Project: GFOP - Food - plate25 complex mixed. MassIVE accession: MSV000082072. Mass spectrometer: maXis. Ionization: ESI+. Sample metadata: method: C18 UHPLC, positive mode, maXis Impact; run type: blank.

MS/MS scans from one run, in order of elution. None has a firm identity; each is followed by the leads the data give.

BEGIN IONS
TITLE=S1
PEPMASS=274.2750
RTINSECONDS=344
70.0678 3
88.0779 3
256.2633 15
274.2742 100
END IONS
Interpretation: Ion formula C16H36NO2+; adduct and structure open. Estimated probability 1.00.
Peaks:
  256.2633 = C16H34NO+ (loss of H2O)
  274.2742 = C16H36NO2+ precursor
Ranked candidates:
  Palmitic acid, CCCCCCCCCCCCCCCC(=O)O as [M+NH4]+ 0.30
  Lauryldiethanolamine, CCCCCCCCCCCCN(CCO)CCO as [M+H]+ 0.06
  something else 0.64

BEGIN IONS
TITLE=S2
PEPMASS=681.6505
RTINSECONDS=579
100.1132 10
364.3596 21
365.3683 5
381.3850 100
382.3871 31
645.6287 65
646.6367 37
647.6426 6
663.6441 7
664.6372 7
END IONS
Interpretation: [M+H]+ of C42H84N2O4; a weak lead is CCCCCCC(O)CCCCCCCCCCC(=O)NCCCCCCNC(=O)CCCCCCCCCCC(O)CCCCCC or something close to it. Estimated probability 0.51.
Peaks:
  381.3850 = C24H49N2O+
  645.6287 = C42H81N2O2+ (loss of 2 H2O)
Ranked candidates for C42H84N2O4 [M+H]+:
  CCCCCCC(O)CCCCCCCCCCC(=O)NCCCCCCNC(=O)CCCCCCCCCCC(O)CCCCCC 0.51
  CCCCCCCCC(O)CCCCCCCCC(=O)NCCCCCCNC(=O)CCCCCCCCC(O)CCCCCCCC 0.04
  something else 0.45

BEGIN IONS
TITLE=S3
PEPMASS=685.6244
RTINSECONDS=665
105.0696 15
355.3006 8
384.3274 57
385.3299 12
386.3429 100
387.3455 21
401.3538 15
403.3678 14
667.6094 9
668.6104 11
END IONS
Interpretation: Ion formula probably C44H81N2O3+. Estimated probability 0.59.
Peaks:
  105.0696 = C8H9+
  355.3006 = C25H39O+
  384.3274 = C26H42NO+
  386.3429 = C26H44NO+
  401.3538 = C26H45N2O+
  403.3678 = C26H47N2O+
  667.6094 = C44H79N2O2+ (loss of H2O)
Ranked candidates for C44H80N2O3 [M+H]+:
  CCCCCCCCCCCCCCCCCC(=O)NCc1cccc(CNC(=O)CCCCCCCCCCC(O)CCCCCC)c1 0.26
  something else 0.74

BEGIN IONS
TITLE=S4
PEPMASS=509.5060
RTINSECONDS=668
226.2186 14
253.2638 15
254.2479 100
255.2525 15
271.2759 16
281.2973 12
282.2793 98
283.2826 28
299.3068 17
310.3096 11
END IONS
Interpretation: [M+H]+ of C32H64N2O2; a weak lead is N-[2-(tetradecanoylamino)ethyl]hexadecanamide, CCCCCCCCCCCCCCCC(=O)NCCNC(=O)CCCCCCCCCCCCC or something close to it. Likely class: Fatty Acyls. Estimated probability 0.50.
Peaks:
  253.2638 = C16H33N2+
  254.2479 = C16H32NO+
  282.2793 = C18H36NO+
  299.3068 = C18H39N2O+
  310.3096 = C20H40NO+
Ranked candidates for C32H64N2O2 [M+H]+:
  N-[2-(tetradecanoylamino)ethyl]hexadecanamide, CCCCCCCCCCCCCCCC(=O)NCCNC(=O)CCCCCCCCCCCCC 0.50
  something else 0.50

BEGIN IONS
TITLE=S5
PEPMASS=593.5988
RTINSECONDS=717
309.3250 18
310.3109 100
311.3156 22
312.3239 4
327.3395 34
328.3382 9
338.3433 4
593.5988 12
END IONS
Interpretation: [M+H]+ of C38H76N2O2; a weak lead is CCCCCCCCCCCCCCCCCC(=O)NCCNC(=O)CCCCCCCCCCCCCCCCC or something close to it. Likely class: Fatty Acyls. Estimated probability 0.68.
Peaks:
  309.3250 = C20H41N2+
  310.3109 = C20H40NO+
  312.3239 = C20H42NO+
  593.5988 = C38H77N2O2+ precursor
Ranked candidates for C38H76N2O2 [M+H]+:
  CCCCCCCCCCCCCCCCCC(=O)NCCNC(=O)CCCCCCCCCCCCCCCCC 0.68
  something else 0.32

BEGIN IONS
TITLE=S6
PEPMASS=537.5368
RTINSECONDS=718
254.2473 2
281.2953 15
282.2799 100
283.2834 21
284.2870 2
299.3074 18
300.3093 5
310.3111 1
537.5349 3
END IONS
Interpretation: [M+H]+ of C34H68N2O2; a weak lead is N-[2-(hexadecanoylamino)ethyl]hexadecanamide, CCCCCCCCCCCCCCCC(=O)NCCNC(=O)CCCCCCCCCCCCCCC or something close to it. Estimated probability 0.68.
Peaks:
  281.2953 = C18H37N2+
  282.2799 = C18H36NO+
  537.5349 = C34H69N2O2+ precursor
Ranked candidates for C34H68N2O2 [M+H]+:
  N-[2-(hexadecanoylamino)ethyl]hexadecanamide, CCCCCCCCCCCCCCCC(=O)NCCNC(=O)CCCCCCCCCCCCCCC 0.68
  something else 0.32

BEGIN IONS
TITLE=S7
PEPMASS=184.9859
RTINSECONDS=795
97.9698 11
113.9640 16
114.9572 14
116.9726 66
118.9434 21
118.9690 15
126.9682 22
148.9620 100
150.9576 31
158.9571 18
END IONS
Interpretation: Likely inorganic or metal-containing ion. Estimated probability 0.80.

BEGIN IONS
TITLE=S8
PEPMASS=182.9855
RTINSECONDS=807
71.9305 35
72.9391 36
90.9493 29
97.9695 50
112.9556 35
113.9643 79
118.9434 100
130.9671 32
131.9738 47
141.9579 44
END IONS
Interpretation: Likely inorganic or metal-containing ion. Estimated probability 0.80.
